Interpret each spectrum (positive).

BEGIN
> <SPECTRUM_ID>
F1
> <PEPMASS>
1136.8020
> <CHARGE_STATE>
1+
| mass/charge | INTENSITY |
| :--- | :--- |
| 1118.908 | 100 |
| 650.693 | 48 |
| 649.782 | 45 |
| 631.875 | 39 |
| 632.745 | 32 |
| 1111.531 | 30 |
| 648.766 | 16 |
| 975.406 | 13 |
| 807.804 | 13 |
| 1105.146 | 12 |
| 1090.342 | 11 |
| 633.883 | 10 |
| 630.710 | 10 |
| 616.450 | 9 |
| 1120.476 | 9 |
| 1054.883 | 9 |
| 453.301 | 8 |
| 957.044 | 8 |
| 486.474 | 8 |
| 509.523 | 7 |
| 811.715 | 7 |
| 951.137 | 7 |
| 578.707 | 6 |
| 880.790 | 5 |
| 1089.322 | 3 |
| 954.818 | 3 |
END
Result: Best ion formula, uncertain: C60H114NO18+. A better scan would help confirm this. Elutes at 24.0 min.

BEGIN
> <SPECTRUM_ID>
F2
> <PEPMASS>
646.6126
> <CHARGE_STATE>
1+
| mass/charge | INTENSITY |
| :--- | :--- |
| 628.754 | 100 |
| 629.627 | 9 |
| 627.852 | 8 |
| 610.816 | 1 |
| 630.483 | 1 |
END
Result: Composition C42H80NO3+; not identified further. A better scan would help confirm this. Some main peaks are unassigned, so the spectrum may be mixed. Elutes at 24.2 min.

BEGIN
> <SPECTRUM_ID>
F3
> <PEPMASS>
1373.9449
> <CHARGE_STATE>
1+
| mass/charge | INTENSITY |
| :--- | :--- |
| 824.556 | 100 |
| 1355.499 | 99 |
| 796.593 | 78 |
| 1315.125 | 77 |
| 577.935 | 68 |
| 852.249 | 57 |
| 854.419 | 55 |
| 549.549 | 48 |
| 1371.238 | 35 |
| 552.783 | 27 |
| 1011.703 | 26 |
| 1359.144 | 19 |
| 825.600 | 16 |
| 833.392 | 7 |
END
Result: Best ion formula, uncertain: C75H139O17P2+. Another ion of the same compound would help confirm this. Some main peaks are unassigned, so the spectrum may be mixed. Elutes at 24.6 min.

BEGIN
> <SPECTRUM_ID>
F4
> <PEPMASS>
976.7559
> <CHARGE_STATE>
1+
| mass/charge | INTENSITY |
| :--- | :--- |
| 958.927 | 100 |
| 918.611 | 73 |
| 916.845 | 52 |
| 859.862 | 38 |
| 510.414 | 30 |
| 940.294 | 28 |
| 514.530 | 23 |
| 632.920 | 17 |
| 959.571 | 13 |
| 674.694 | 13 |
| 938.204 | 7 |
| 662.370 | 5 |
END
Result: Best ion formula, uncertain: C54H104NO13+. The selected precursor is its M+2 isotope peak. Elutes at 24.3 min.

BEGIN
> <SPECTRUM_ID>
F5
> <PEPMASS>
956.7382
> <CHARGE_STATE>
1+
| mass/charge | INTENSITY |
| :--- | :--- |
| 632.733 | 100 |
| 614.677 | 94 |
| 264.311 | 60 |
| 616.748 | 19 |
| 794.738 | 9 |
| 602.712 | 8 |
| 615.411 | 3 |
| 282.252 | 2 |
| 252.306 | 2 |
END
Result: Composition C54H102NO12+; not identified further. A better scan would help confirm this. Elutes at 24.3 min.

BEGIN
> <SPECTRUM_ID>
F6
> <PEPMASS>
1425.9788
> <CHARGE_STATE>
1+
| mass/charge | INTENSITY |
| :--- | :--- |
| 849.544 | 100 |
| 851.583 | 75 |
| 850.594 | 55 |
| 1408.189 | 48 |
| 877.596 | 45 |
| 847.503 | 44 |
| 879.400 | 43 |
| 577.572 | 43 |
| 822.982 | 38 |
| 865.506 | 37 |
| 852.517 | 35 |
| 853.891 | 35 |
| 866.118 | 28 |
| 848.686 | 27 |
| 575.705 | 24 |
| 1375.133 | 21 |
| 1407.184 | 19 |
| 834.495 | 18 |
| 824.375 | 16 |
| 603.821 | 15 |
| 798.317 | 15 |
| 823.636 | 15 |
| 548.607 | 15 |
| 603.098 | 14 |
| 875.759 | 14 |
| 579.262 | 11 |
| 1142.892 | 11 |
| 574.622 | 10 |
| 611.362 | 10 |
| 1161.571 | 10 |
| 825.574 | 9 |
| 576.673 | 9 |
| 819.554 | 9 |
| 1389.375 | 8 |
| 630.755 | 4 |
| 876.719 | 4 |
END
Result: Best ion formula, uncertain: C77H144NaO17P2+. A better scan would help confirm this. Some main peaks are unassigned, so the spectrum may be mixed. Elutes at 24.9 min.

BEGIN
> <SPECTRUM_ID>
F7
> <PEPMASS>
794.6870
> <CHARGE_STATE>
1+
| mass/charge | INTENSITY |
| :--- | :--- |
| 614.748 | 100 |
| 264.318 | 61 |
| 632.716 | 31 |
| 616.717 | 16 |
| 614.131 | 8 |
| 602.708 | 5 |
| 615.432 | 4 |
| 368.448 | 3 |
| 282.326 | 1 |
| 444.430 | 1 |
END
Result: Best ion formula, uncertain: C48H92NO7+. A better scan would help confirm this. Some main peaks are unassigned, so the spectrum may be mixed. Elutes at 24.7 min.

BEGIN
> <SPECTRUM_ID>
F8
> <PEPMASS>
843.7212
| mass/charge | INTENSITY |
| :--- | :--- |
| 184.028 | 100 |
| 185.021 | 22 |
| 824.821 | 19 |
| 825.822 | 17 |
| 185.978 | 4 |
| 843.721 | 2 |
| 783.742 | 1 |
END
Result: A weak lead: SM 44:2;O2, C49H97N2O6P, [M+H]+. The selected precursor is its M+2 isotope peak. Confidence 0.65. Elutes at 24.4 min.

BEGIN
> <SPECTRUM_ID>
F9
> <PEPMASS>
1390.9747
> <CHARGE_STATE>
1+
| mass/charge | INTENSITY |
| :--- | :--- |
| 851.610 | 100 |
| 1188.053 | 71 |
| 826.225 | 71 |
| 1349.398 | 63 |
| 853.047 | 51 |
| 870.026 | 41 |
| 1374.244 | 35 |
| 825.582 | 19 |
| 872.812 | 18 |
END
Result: Best ion formula, uncertain: C75H142NO17P2+. Another ion of the same compound would help confirm this. Elutes at 24.8 min.

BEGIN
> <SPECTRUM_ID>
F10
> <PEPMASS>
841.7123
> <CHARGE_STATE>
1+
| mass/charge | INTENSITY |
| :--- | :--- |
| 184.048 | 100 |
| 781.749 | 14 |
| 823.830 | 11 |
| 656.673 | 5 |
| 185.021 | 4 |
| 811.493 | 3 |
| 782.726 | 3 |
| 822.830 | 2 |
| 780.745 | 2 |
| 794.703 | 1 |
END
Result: Best ion formula, uncertain: C49H98N2O6P+. Another ion of the same compound would help confirm this. Elutes at 24.0 min.

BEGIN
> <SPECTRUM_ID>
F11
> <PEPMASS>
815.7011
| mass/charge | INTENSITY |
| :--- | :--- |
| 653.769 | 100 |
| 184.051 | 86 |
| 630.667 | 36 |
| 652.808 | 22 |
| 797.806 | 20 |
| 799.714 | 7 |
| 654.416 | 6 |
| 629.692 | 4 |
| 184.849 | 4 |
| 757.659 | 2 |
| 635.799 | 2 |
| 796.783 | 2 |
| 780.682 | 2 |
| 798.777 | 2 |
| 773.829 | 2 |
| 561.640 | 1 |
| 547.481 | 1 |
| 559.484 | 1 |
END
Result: Best ion formula, uncertain: C47H96N2O6P+. A better scan would help confirm this. Some main peaks are unassigned, so the spectrum may be mixed. Elutes at 25.0 min.

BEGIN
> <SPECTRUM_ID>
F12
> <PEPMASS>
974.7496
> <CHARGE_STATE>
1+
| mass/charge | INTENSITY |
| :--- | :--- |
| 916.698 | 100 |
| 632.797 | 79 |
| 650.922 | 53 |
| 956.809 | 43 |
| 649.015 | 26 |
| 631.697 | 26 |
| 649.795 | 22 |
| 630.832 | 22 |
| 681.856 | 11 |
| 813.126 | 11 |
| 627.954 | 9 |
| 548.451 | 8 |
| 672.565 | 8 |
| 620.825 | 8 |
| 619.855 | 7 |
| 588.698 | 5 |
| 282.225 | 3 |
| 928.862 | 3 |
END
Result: Best ion formula, uncertain: C54H104NO13+. A better scan would help confirm this. Elutes at 24.3 min.

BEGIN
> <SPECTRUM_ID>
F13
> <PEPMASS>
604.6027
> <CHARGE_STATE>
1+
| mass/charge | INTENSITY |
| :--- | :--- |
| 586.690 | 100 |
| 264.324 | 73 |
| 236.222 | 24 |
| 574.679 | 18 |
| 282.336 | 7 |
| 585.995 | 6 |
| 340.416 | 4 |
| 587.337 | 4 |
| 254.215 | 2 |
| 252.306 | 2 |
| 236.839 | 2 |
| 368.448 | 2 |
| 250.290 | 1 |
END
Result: Composition C40H78NO2+; not identified further. A better scan would help confirm this. Some main peaks are unassigned, so the spectrum may be mixed. Elutes at 24.8 min.

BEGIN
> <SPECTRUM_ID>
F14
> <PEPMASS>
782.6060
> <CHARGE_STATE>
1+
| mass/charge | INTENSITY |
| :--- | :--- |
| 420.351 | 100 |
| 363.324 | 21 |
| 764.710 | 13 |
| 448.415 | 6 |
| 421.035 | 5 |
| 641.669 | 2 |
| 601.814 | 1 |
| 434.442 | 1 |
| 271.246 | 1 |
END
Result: Best ion formula, uncertain: C45H85NO7P+. A better scan would help confirm this. Confidence 0.70. Elutes at 24.1 min.
Annotated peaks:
m/z 448.415 C29H54NO2+

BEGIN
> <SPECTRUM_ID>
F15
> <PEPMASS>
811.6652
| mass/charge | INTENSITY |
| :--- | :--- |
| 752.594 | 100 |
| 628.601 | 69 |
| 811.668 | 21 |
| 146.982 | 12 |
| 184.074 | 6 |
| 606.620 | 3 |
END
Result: Probably SM 40:0;O2, C45H93N2O6P, as [M+Na]+. Confidence 0.77. Elutes at 24.0 min.
Annotated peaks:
m/z 811.668 C45H93N2NaO6P+ precursor
m/z 752.594 C42H84NNaO6P+ (C3H9N lost)
m/z 146.982 C2H5NaO4P+

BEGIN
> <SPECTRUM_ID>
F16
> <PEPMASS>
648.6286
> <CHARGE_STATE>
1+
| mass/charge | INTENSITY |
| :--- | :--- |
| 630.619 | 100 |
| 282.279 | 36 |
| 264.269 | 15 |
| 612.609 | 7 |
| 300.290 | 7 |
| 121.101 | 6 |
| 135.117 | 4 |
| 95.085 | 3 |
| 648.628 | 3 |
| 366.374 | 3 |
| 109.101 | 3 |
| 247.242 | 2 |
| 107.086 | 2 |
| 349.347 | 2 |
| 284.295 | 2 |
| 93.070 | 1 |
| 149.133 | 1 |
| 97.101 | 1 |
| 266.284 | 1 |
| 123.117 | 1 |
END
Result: A weak lead: Cer 42:2;O2, C42H81NO3, [M+H]+. Confidence 0.53. Elutes at 24.4 min.
Annotated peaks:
m/z 648.628 C42H82NO3+ precursor
m/z 630.619 C42H80NO2+ (H2O lost)
m/z 612.609 C42H78NO+ (2 H2O lost)
m/z 300.290 C18H38NO2+
m/z 282.279 C18H36NO+
m/z 264.269 C18H34N+
m/z 135.117 C10H15+
m/z 121.101 C9H13+

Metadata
Sample origin: Homo sapiens
Instrument: LTQ Orbitrap Velos
Study design: Lipidomics of human cell lines to see how Zika virus infection changes host lipids, especially sphingolipids. Huh7 cells were mock or Zika infected for 24 and 48 h, HEK293T cells expressed ZIKV NS4B versus empty vector, and Huh7 cells were treated with sphingolipid synthesis inhibitors versus vehicle.
Run details: material: cultured cells (lipid extract); strain: Huh7 cell line; treatment: vehicle (DMSO); time: 72 h; method: positive ion mode lipidomics, LC-MS/MS
Study: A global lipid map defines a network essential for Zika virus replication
